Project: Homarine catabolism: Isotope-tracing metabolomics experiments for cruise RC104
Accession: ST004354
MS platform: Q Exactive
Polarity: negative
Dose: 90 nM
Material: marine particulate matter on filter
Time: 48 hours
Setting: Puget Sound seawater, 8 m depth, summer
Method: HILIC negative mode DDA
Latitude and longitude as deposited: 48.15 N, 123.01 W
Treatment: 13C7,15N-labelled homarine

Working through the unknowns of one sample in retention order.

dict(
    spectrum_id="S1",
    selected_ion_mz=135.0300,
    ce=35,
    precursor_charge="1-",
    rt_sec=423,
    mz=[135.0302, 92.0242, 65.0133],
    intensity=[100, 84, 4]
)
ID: Losses from the precursor: HNCO to 92.0242. Small ions: 92.0242 C4H2N3-. Formula: undetermined. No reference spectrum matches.

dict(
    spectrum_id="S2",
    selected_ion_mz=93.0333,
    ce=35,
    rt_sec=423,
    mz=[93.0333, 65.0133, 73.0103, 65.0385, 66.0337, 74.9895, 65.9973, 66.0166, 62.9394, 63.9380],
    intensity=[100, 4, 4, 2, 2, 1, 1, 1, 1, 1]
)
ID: Losses from the precursor: CO to 65.0385. Small ions: 65.0385 C5H5-. Formula: undetermined. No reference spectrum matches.

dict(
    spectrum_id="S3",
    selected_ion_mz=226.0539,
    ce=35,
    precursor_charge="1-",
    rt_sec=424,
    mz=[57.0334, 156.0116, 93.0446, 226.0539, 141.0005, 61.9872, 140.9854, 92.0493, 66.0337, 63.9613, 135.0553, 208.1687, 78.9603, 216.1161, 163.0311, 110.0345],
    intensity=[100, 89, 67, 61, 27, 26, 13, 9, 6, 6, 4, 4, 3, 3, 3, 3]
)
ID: Small ions: 92.0493 C6H6N-, 66.0337 C4H4N-, 57.0334 C3H5O-. Formula: undetermined. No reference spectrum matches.

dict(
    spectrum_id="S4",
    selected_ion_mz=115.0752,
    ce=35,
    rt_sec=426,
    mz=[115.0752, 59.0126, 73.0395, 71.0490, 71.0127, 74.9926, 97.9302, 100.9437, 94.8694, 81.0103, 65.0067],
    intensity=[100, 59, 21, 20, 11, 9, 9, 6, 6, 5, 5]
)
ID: Losses from the precursor: C4H8 to 59.0126. Small ions: 73.0395 C2H5N2O-, 71.0127 C3H3O2-, 59.0126 C2H3O2-. Formula: undetermined. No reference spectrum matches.

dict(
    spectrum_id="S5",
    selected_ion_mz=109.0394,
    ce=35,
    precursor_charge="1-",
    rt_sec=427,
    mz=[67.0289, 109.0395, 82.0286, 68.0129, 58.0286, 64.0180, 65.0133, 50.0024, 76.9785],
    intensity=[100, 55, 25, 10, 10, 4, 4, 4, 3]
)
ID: Losses from the precursor: HCN to 82.0286, C2H2O to 67.0289. Small ions: 82.0286 C4H4NO-, 68.0129 C3H2NO-, 67.0289 C3H3N2-. Formula: undetermined. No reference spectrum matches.

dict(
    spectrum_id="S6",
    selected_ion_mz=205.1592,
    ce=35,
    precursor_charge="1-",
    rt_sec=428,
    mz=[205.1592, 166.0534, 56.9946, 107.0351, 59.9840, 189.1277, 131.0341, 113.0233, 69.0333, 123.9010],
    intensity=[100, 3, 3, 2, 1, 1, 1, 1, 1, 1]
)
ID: Tentative composition C14H21O-. A better scan would help confirm this.

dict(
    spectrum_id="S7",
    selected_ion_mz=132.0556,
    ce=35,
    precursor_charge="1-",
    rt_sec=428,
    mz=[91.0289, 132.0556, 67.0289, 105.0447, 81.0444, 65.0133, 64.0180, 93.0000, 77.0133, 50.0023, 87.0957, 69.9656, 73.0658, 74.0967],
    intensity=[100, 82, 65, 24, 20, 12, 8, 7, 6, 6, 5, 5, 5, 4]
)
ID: Losses from the precursor: HCN to 105.0447. Small ions: 105.0447 C6H5N2-, 91.0289 C5H3N2-, 64.0180 C4H2N-. Formula: undetermined. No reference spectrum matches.

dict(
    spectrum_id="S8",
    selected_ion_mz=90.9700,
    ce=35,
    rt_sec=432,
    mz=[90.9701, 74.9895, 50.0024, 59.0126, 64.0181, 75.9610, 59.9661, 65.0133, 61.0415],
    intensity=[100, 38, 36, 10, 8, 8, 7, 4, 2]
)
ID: Formula: undetermined. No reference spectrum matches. The spectrum may be mixed.

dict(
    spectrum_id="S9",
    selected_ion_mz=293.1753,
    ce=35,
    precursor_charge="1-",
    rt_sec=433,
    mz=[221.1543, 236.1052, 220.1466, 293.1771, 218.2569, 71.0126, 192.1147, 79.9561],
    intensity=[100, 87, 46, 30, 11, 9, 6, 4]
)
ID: Composition C17H25O4-; not identified further. A better scan would help confirm this.

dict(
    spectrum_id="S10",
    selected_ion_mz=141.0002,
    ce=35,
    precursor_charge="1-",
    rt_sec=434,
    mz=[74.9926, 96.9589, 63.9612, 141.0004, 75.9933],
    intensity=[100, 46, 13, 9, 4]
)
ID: Reads as inorganic or metal-containing ion. A better scan would help confirm this. (p = 0.78) The spectrum may be mixed.

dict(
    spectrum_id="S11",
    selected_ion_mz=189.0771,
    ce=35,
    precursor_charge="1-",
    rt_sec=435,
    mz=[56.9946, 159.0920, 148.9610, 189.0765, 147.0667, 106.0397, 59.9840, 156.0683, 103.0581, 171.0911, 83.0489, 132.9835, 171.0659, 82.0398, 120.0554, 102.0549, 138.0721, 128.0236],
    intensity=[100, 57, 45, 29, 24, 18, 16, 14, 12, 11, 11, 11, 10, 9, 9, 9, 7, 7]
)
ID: Small ions: 171.0659 C9H7N4-, 120.0554 C6H6N3-, 106.0397 C5H4N3-, 82.0398 C3H4N3-. Formula: undetermined. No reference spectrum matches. The spectrum may be mixed.

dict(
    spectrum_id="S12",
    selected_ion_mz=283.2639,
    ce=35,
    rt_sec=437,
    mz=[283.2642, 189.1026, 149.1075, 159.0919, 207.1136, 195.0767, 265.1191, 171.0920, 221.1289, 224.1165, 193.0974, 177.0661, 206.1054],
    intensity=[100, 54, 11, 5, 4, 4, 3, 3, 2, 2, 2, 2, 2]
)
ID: Formula: undetermined. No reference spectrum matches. The spectrum may be mixed.

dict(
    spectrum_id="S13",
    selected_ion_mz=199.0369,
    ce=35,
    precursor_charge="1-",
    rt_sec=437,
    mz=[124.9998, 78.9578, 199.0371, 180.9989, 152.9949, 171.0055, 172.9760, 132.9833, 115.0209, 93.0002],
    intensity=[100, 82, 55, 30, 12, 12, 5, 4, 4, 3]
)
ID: Tentative composition C5H12O6P-. (p = 0.74).
Peak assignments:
- 78.9578 O3P-
- 124.9998 C2H6O4P- loss of C3H6O2
- 152.9949 C3H6O5P- loss of C2H6O
- 171.0055 C3H8O6P- loss of C2H4
- 199.0371 precursor

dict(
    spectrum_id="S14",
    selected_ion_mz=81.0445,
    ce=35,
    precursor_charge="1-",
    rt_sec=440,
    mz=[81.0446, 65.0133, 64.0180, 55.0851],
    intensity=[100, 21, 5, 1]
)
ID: Tentative composition C4H5N2-. (p = 0.72).
Peak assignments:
- 64.0180 C4H2N- loss of NH3
- 65.0133 C3HN2- loss of CH4
- 81.0446 precursor

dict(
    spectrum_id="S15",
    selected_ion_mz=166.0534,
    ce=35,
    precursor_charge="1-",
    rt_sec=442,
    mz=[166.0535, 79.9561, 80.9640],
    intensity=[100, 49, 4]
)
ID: Reads as inorganic or metal-containing ion. A better scan would help confirm this. (p = 0.78)

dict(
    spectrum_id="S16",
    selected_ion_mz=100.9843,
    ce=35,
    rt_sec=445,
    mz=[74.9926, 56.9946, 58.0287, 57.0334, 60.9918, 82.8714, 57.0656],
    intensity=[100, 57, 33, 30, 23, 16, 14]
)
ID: Losses from the precursor: CO2 to 56.9946. Formula: undetermined. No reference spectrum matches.

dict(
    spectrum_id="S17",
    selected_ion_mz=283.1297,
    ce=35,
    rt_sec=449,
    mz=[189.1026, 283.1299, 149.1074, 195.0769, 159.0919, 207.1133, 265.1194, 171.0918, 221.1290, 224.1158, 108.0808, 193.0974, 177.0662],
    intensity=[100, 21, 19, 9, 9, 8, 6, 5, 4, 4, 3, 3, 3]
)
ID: Tentative composition C13H19N2O5-. This ion alone may not settle the call.

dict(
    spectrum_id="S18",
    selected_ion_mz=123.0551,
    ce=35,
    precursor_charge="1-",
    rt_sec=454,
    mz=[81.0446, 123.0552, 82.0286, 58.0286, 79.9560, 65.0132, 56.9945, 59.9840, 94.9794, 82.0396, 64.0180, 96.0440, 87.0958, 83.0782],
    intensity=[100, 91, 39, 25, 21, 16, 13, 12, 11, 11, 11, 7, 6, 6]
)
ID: Likely formula C6H8N2O ([M-H]-, ion C6H7N2O-). (p = 0.85) The spectrum may be mixed.
Peak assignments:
- 58.0286 C2H4NO- loss of C4H3N
- 64.0180 C4H2N- loss of C2H5NO
- 65.0132 C3HN2- loss of C3H6O
- 81.0446 C4H5N2- loss of C2H2O
- 82.0286 C4H4NO- loss of C2H3N
- 96.0440 C5H6NO- loss of HCN
- 123.0552 precursor

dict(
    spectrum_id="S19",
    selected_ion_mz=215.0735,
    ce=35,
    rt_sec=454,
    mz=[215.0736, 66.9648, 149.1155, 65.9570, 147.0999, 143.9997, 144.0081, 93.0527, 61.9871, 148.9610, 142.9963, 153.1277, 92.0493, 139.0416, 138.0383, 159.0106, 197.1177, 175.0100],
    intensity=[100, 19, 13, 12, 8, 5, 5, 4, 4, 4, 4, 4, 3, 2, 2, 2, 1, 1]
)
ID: Losses from the precursor: C4H8 to 159.0106. Formula: undetermined. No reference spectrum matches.

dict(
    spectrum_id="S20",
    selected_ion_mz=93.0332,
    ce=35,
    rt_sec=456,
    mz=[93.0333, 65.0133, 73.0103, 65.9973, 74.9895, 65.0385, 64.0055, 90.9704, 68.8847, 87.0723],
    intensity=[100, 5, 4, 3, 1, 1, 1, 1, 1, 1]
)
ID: Losses from the precursor: CO to 65.0385. Small ions: 65.0385 C5H5-. Formula: undetermined. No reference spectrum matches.

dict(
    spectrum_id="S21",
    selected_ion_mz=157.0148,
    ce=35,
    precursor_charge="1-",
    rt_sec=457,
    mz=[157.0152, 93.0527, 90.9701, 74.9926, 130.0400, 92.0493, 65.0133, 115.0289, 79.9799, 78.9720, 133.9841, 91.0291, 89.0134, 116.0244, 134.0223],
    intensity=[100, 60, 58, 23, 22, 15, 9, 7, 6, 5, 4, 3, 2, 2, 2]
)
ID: Small ions: 92.0493 C6H6N-, 91.0291 C5H3N2-. Formula: undetermined. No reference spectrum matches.

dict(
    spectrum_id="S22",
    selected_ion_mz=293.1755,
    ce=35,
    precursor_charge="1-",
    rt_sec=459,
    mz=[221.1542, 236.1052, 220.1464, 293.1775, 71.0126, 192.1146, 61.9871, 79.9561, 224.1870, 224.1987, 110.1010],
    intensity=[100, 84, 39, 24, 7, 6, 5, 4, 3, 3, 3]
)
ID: Composition C17H25O4-; not identified further. A better scan would help confirm this.

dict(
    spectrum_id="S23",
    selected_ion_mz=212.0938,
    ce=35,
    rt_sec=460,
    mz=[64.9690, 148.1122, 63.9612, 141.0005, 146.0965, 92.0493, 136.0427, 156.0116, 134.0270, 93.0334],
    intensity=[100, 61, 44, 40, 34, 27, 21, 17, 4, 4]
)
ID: Small ions: 148.1122 C10H14N-, 146.0965 C10H12N-, 92.0493 C6H6N-. Formula: undetermined. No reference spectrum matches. The spectrum may be mixed.

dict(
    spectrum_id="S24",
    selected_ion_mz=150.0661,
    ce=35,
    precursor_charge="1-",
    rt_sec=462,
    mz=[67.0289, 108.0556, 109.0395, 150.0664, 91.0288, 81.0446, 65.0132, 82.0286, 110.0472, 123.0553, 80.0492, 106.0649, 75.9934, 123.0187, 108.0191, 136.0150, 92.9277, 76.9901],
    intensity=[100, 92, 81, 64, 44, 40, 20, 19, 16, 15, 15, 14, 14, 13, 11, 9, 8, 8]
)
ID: Losses from the precursor: HCN to 123.0553, C2H2O to 108.0556, C3H6 to 108.0191. Small ions: 123.0553 C6H7N2O-, 109.0395 C5H5N2O-, 108.0556 C5H6N3-, 108.0191 C4H2N3O-, 106.0649 C7H8N-, 91.0288 C5H3N2-, 82.0286 C4H4NO-, 81.0446 C4H5N2-, 80.0492 C5H6N-, 67.0289 C3H3N2-. Formula: undetermined. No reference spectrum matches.

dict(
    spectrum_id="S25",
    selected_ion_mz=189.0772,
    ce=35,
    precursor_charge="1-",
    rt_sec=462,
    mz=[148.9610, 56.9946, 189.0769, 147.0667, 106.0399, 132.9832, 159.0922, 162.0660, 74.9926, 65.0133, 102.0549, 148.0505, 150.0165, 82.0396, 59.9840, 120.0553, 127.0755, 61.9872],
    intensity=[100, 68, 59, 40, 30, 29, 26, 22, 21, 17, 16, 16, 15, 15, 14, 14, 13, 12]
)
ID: Losses from the precursor: HCN to 162.0660. Small ions: 127.0755 C7H11O2-, 120.0553 C6H6N3-, 106.0399 C5H4N3-, 82.0396 C3H4N3-. Formula: undetermined. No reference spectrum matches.
